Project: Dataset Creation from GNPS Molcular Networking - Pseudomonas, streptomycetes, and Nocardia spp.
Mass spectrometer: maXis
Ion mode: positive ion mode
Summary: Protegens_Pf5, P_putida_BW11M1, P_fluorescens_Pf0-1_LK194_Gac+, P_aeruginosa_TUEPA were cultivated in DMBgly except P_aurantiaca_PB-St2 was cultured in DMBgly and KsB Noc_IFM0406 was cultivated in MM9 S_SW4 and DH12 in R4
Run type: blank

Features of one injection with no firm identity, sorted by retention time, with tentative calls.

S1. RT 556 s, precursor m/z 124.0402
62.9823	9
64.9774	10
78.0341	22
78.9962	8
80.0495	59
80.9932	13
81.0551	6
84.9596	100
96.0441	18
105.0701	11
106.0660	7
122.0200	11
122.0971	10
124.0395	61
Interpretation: Ion C6H6NO2+, likely [M+H]+ of C6H5NO2; structure open.

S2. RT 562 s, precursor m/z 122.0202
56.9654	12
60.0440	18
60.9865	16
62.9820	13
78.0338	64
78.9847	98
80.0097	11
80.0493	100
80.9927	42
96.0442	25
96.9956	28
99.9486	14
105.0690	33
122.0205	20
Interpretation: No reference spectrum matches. No confident formula. Neutral losses: C2H2O to 80.0097.

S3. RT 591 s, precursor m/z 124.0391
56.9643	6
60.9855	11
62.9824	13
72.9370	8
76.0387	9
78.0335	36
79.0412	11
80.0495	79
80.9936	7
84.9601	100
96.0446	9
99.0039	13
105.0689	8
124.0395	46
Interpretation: Ion C6H6NO2+, likely [M+H]+ of C6H5NO2; structure open.

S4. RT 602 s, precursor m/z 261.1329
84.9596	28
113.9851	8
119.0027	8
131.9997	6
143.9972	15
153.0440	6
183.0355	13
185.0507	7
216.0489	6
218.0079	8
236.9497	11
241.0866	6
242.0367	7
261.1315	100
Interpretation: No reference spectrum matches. No confident formula.

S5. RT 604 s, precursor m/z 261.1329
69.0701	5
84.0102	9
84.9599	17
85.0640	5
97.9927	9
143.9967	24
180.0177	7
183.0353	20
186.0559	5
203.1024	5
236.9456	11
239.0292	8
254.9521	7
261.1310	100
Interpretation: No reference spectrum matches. No confident formula. By mass alone: 69.0701 C5H9+.

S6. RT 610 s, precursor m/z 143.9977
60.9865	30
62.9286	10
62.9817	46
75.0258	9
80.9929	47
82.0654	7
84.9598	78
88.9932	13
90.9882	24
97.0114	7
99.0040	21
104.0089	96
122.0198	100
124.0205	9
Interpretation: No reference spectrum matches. No confident formula.

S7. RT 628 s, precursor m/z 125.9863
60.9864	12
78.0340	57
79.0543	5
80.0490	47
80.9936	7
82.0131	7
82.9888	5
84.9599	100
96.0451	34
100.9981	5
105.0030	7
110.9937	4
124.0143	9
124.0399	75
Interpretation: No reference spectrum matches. No confident formula.

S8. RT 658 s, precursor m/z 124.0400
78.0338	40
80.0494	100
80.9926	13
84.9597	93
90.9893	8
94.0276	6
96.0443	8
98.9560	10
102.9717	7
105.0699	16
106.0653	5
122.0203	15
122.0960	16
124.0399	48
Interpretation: Ion C6H6NO2+, likely [M+H]+ of C6H5NO2; structure open.

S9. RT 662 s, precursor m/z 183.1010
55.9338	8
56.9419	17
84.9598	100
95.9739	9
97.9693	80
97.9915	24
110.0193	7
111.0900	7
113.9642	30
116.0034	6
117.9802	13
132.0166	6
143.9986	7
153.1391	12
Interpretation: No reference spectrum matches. No confident formula.

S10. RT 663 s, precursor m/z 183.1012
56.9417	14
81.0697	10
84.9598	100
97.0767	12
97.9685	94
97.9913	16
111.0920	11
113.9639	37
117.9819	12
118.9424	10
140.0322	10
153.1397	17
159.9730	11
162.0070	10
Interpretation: Best ion formula, uncertain: C10H15O3+. Much of the strong signal is not assigned to this ion.

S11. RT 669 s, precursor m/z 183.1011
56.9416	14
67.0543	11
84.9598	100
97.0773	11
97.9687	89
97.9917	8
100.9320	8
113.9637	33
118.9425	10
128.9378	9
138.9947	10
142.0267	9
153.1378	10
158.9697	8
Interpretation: Best ion formula, uncertain: C10H15O3+. The call may need more than this one scan. Much of the strong signal is not assigned to this ion.

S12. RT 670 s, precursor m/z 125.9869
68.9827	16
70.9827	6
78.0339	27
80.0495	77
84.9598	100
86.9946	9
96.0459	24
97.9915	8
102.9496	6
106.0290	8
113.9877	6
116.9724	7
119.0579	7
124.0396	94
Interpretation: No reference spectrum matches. No confident formula.

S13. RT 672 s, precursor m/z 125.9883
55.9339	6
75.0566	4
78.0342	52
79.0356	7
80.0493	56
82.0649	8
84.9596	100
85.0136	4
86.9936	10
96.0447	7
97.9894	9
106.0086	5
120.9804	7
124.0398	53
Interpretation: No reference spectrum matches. No confident formula.

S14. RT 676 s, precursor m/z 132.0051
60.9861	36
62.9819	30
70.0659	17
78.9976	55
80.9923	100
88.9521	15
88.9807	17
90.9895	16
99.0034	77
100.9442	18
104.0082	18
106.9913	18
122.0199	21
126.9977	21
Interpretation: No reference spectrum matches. No confident formula.

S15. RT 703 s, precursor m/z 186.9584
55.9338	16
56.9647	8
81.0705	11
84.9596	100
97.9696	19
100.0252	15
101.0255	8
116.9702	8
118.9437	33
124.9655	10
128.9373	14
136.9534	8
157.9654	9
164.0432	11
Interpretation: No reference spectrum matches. No confident formula.
